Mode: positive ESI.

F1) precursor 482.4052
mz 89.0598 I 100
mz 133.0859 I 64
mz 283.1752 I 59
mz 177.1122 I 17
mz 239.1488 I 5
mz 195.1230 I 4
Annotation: Likely formula C25H52O7 ([M+NH4]+, ion C25H56NO7+). Class: Organooxygen compounds. Confidence 0.89. Retention time: 11.1 min.
Peak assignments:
m/z 283.1752 C12H27O7+
m/z 239.1488 C10H23O6+
m/z 195.1230 C8H19O5+
Chance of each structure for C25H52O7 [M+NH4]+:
CCCCCCCCCCCCCOCCOCCOCCOCCOCCOCCO 0.27
CCCCCCCCCCCC(C)OCCOCCOCCOCCOCCOCCO (in silico) 0.08
other 0.65

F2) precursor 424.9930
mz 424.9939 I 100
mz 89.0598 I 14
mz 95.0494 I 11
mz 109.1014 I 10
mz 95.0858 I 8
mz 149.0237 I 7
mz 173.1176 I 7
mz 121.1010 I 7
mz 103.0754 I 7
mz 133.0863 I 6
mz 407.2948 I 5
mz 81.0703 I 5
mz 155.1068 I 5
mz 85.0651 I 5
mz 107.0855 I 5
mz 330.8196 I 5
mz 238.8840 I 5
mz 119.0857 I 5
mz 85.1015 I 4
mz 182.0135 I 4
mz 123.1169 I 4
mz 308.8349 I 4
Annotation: By mass alone: 173.1176 C9H17O3+, 155.1068 C9H15O2+, 133.0863 C6H13O3+, 123.1169 C9H15+, 121.1010 C9H13+, 119.0857 C9H11+, 109.1014 C8H13+, 107.0855 C8H11+, 103.0754 C5H11O2+, 95.0858 C7H11+, 95.0494 C6H7O+, 89.0598 C4H9O2+, 85.1015 C6H13+, 85.0651 C5H9O+, 81.0703 C6H9+. Possible markers: 133.0863 (polyethylene glycol unit), 89.0598 (polyethylene glycol unit). Retention time: 11.1 min.

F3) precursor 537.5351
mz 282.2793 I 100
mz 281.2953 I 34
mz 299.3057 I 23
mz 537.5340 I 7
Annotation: [M+H]+ of C34H68N2O2; probably N-[2-(hexadecanoylamino)ethyl]hexadecanamide, CCCCCCCCCCCCCCCC(=O)NCCNC(=O)CCCCCCCCCCCCCCC or a near isomer. Class: Fatty Acyls. Confidence 0.73. Retention time: 11.2 min.
Peak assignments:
m/z 537.5340 C34H69N2O2+ (precursor)
m/z 299.3057 C18H39N2O+
m/z 282.2793 C18H36NO+
m/z 281.2953 C18H37N2+
Chance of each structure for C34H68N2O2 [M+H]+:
N-[2-(hexadecanoylamino)ethyl]hexadecanamide, CCCCCCCCCCCCCCCC(=O)NCCNC(=O)CCCCCCCCCCCCCCC 0.73
2-hexyl-N-[2-(2-hexyldecanoylamino)ethyl]decanamide, CCCCCCCCC(CCCCCC)C(=O)NCCNC(=O)C(CCCCCC)CCCCCCCC 0.04
other 0.23

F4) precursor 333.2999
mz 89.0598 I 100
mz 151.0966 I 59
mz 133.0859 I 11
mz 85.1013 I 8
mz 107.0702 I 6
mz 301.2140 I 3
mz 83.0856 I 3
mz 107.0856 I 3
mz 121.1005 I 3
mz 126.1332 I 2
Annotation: Tentatively 2-[2-(2-tridecoxyethoxy)ethoxy]ethanol, CCCCCCCCCCCCCOCCOCCOCCO or a related isomer (C19H40O4, [M+H]+). Class: Organooxygen compounds. Confidence 0.61. Retention time: 11.2 min.
Peak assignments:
m/z 151.0966 C6H15O4+
m/z 107.0702 C4H11O3+
m/z 85.1013 C6H13+
Chance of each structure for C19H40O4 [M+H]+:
2-[2-(2-tridecoxyethoxy)ethoxy]ethanol, CCCCCCCCCCCCCOCCOCCOCCO 0.61
2-[2-[2-(11-methyldodecoxy)ethoxy]ethoxy]ethanol, CC(C)CCCCCCCCCCOCCOCCOCCO 0.04
other 0.35

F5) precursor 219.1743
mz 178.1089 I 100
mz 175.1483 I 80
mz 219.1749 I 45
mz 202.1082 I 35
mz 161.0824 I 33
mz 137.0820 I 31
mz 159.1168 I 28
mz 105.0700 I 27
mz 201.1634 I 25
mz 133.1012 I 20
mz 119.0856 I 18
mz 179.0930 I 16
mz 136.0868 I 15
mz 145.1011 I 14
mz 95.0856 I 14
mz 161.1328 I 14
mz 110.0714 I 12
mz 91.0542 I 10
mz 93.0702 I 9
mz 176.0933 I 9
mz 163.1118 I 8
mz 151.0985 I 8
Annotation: The ion is C15H23O+. Retention time: 11.2 min.

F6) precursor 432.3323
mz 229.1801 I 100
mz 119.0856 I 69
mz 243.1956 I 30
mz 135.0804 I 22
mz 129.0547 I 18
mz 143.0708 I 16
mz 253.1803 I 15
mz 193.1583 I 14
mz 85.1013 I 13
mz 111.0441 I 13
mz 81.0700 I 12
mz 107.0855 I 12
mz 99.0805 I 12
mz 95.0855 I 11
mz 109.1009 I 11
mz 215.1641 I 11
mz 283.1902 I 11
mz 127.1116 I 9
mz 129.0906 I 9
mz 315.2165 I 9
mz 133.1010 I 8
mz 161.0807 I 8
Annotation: Tentative composition C23H46NO6+. Retention time: 11.2 min.
Peak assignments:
m/z 315.2165 C17H31O5+
m/z 243.1956 C14H27O3+
m/z 229.1801 C13H25O3+
m/z 215.1641 C12H23O3+
m/z 193.1583 C13H21O+
m/z 161.0807 C7H13O4+
m/z 143.0708 C7H11O3+
m/z 135.0804 C9H11O+
m/z 133.1010 C10H13+
m/z 129.0906 C7H13O2+
m/z 129.0547 C6H9O3+
m/z 127.1116 C8H15O+
m/z 119.0856 C9H11+
m/z 111.0441 C6H7O2+
m/z 109.1009 C8H13+
m/z 107.0855 C8H11+
m/z 99.0805 C6H11O+
m/z 95.0855 C7H11+
m/z 85.1013 C6H13+
m/z 81.0700 C6H9+

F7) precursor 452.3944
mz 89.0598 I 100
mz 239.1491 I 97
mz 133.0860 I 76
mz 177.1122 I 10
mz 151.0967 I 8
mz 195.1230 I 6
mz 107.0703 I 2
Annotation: [M+NH4]+ of C24H50O6; probably CCCCCCCCCCCCCCOCCOCCOCCOCCOCCO or a near isomer. Class: Organooxygen compounds. Confidence 0.75. Retention time: 11.3 min.
Peak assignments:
m/z 239.1491 C10H23O6+
m/z 195.1230 C8H19O5+
m/z 151.0967 C6H15O4+
Chance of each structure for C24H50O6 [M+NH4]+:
CCCCCCCCCCCCCCOCCOCCOCCOCCOCCO 0.75
other 0.25

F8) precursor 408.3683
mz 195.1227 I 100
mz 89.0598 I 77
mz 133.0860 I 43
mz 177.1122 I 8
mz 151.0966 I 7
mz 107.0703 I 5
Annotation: Tentatively 2-[2-[2-(2-tetradecoxyethoxy)ethoxy]ethoxy]ethanol, CCCCCCCCCCCCCCOCCOCCOCCOCCO or a related isomer (C22H46O5, [M+NH4]+). Class: Organooxygen compounds. Confidence 0.64. Retention time: 11.3 min.
Peak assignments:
m/z 195.1227 C8H19O5+
m/z 151.0966 C6H15O4+
m/z 107.0703 C4H11O3+
Chance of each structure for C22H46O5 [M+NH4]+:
2-[2-[2-(2-tetradecoxyethoxy)ethoxy]ethoxy]ethanol, CCCCCCCCCCCCCCOCCOCCOCCOCCO 0.64
other 0.36

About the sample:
Source given for the study: environmental samples
Mass spectrometer: Q Exactive
Material: reef water dissolved organic matter
Setting: coral reef
Project: Moorea2021 Diel PearlJam Recharge
Accession: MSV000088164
